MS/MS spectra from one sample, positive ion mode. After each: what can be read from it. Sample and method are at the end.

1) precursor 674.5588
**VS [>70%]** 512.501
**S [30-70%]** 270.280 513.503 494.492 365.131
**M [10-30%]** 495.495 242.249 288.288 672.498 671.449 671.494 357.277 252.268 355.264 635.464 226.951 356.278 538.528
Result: C38H76NO8+; most likely C38H75NO8 as [M+H]+. No structure assigned. Confidence 0.75. Retention time: 8.4 min.
Fragment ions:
- m/z 513.503 C36H65O+
- m/z 512.501 C32H66NO3+
- m/z 494.492 C32H64NO2+
- m/z 357.277 C24H37O2+
- m/z 356.278 C20H38NO4+
- m/z 355.264 C24H35O2+
- m/z 288.288 C17H38NO2+
- m/z 270.280 C17H36NO+
- m/z 252.268 C17H34N+
- m/z 242.249 C15H32NO+

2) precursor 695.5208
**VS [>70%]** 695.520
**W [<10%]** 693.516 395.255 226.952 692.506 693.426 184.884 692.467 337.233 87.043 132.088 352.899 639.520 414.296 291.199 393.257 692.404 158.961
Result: Tentative composition C42H72NaO6+. This ion alone may not settle the call. Retention time: 8.6 min.

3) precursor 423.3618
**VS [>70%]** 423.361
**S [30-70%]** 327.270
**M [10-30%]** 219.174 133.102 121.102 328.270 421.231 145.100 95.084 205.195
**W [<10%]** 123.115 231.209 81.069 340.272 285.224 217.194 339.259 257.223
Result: Ion formula C30H47O+; adduct and structure open. A better scan would help confirm this. Retention time: 8.3 min.

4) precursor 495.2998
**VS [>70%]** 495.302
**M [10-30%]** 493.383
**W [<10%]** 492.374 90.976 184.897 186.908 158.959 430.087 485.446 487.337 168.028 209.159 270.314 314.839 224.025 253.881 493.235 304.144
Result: Ion formula C29H45NaO3P+; adduct and structure open. This ion alone may not settle the call. Retention time: 8.3 min.

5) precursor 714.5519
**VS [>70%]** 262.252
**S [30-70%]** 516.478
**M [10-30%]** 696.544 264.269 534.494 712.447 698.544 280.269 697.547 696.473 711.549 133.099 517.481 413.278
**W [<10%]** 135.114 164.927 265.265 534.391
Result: Likely the lipid HexCer 34:2;O3 (C40H75NO9, [M+H]+). Confidence 0.75. Retention time: 8.5 min.
Fragment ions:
- m/z 516.478 C34H62NO2+
- m/z 413.278 C22H39NO6+•
- m/z 264.269 C18H34N+
- m/z 262.252 C18H32N+

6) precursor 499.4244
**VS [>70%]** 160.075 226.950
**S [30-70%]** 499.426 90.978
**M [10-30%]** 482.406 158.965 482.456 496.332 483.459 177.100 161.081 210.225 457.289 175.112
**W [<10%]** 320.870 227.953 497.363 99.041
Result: Likely N-behenoyl-5-hydroxytryptamide, CCCCCCCCCCCCCCCCCCCCCC(=O)NCCc1c[nH]c2ccc(O)cc12 or a close isomer (C32H54N2O2, [M+H]+). Some main peaks are unassigned, so the spectrum may be mixed. Retention time: 8.6 min.

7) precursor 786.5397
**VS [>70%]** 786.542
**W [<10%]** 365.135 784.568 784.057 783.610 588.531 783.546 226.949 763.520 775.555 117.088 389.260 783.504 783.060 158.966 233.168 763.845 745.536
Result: Tentative composition C46H77NO7P+. A better scan would help confirm this. Retention time: 8.6 min.

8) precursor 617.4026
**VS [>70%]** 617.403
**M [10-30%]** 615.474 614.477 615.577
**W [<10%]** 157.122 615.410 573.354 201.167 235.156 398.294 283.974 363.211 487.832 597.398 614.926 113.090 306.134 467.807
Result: Tentative composition C36H57O8+. A better scan would help confirm this. Retention time: 8.5 min.

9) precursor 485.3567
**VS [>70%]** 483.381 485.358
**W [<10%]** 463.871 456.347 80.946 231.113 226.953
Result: Tentative composition C29H50NaO4+. This ion alone may not settle the call. Retention time: 8.5 min.

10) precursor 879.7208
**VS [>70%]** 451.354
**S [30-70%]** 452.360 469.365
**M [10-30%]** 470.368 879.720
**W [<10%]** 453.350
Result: Tentative composition C58H96NaO4+. Class: Steroids and steroid derivatives. Confidence 0.88. Retention time: 8.5 min.

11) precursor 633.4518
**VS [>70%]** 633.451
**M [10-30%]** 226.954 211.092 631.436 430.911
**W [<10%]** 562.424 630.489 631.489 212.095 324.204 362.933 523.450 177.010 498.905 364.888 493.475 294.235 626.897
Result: Tentative composition C39H62NaO5+. This ion alone may not settle the call. Retention time: 8.7 min.

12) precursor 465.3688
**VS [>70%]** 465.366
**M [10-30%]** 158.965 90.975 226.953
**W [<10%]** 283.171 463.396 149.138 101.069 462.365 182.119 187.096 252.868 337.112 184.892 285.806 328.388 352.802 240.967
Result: Tentative composition C30H50NaO2+. A better scan would help confirm this. Retention time: 8.7 min.

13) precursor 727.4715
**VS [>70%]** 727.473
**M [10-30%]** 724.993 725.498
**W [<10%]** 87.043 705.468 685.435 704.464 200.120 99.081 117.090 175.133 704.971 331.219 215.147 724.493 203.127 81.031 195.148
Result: Fragments with one fitting formula: 99.081 C6H11O+, 87.043 C4H7O2+. Formula: undetermined. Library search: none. Retention time: 8.6 min.

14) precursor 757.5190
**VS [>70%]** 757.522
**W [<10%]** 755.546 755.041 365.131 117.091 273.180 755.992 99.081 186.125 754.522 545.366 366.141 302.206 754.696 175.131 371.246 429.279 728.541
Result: Fragments with one fitting formula: 117.091 C6H13O2+, 99.081 C6H11O+. Formula: undetermined. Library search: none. Retention time: 8.4 min.

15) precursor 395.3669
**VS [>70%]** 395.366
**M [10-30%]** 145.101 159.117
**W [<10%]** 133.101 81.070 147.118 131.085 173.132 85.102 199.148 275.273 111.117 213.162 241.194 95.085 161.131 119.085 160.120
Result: Tentative composition C29H47+. Class: Steroids and steroid derivatives. Confidence 0.88. Retention time: 8.4 min.
Fragment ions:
- m/z 395.366 precursor
- m/z 275.273 C20H35+
- m/z 241.194 C18H25+
- m/z 213.162 C16H21+
- m/z 199.148 C15H19+
- m/z 173.132 C13H17+
- m/z 159.117 C12H15+
- m/z 145.101 C11H13+
- m/z 133.101 C10H13+
- m/z 131.085 C10H11+
- m/z 119.085 C9H11+
- m/z 111.117 C8H15+
- m/z 95.085 C7H11+
- m/z 85.102 C6H13+
- m/z 81.070 C6H9+
Chance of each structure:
- Ikshusterol, CCC(CCC(C)C1CCC2C3C(O)C=C4CC(O)CCC4(C)C3CCC12C)C(C)C as [M+H-2H2O]+: 19%
- Stigmast-4-ene-3,6-diol, CCC(CCC(C)C1CCC2C3CC(O)C4=CC(O)CCC4(C)C3CCC12C)C(C)C as [M+H-2H2O]+: 4%
- CCC(CCC(C)C1CCC2C3C=CC4=CC=CCC4(C)C3CCC12C)C(C)C as [M+H]+: 4%
- something else: 73%

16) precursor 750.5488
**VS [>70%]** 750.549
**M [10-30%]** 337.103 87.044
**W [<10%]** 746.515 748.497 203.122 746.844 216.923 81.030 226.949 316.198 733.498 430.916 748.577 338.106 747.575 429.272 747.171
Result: Tentative composition C41H77NNaO9+. This ion alone may not settle the call. Retention time: 8.7 min.

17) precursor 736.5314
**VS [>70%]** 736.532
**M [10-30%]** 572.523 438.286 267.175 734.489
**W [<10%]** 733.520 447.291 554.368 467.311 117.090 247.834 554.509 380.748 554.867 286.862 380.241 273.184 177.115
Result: Likely the lipid HexCer 34:2;O3 (C40H75NO9, [M+Na]+). This ion alone may not settle the call. Confidence 0.73. Retention time: 8.5 min.
Fragment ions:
- m/z 736.532 precursor
- m/z 572.523 C34H70NO5+
- m/z 438.286 C24H40NO6+
- m/z 273.184 C18H25O2+
- m/z 267.175 C19H23O+
- m/z 177.115 C11H15NO+•
- m/z 117.090 C6H13O2+

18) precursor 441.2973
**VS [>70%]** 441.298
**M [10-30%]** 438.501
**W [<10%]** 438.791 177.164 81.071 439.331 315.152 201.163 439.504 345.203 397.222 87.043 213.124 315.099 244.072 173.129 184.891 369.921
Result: Tentative composition C26H42NaO4+. A better scan would help confirm this. Retention time: 8.7 min.

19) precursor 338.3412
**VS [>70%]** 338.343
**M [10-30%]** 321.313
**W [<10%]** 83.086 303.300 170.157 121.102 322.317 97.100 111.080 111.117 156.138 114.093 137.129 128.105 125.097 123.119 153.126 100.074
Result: Likely the lipid FA 22:1 amide (C22H43NO, [M+H]+). Confidence 0.75. Retention time: 8.3 min.
Fragment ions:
- m/z 338.343 precursor
- m/z 321.313 C22H41O+ (loss of NH3)
- m/z 156.138 C9H18NO+
- m/z 125.097 C8H13O+
- m/z 111.117 C8H15+
- m/z 111.080 C7H11O+
- m/z 97.100 C7H13+
- m/z 83.086 C6H11+

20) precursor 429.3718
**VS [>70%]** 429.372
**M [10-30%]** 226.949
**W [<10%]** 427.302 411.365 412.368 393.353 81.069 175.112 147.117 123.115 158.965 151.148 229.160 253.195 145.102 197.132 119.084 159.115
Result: Ion formula C29H49O2+; adduct and structure open. A better scan would help confirm this. Retention time: 8.5 min.

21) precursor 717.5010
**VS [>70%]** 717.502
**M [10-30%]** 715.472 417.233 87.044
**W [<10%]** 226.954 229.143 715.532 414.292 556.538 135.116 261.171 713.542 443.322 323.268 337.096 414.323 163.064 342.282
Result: Tentative composition C44H70NaO6+. This ion alone may not settle the call. Retention time: 8.6 min.

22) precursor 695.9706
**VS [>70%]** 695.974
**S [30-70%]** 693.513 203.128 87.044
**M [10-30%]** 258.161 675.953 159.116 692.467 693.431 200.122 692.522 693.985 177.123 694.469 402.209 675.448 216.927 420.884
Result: Fragments with one fitting formula: 159.116 C12H15+, 87.044 C4H7O2+. Formula: undetermined. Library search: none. Retention time: 8.5 min.

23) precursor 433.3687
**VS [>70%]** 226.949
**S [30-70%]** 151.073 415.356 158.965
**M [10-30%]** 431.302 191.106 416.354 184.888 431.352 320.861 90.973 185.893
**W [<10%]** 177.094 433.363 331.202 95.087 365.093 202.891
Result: Tentative composition C28H49O3+. Some main peaks are unassigned, so the spectrum may be mixed. Retention time: 8.4 min.

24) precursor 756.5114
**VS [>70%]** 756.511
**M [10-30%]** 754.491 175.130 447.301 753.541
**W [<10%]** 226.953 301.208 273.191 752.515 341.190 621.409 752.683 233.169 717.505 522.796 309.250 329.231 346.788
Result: Tentative composition C41H75NO9P+. A better scan would help confirm this. Retention time: 8.4 min.

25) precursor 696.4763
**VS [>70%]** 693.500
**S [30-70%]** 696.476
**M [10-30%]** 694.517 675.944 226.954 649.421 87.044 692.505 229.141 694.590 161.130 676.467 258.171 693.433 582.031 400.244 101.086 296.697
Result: Neutral losses: HF to 676.467. Fragments with one fitting formula: 87.044 C4H7O2+. Formula: undetermined. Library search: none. Retention time: 8.4 min.

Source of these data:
Organism or sample type: Homo sapiens
MS platform: maXis
Preparation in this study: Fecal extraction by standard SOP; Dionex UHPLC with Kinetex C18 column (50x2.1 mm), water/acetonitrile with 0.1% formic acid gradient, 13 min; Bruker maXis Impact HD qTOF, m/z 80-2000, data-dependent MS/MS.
Run details: material: feces
Study: Danone fermentation study
Keywords: fecal, fermentation, fermented foods
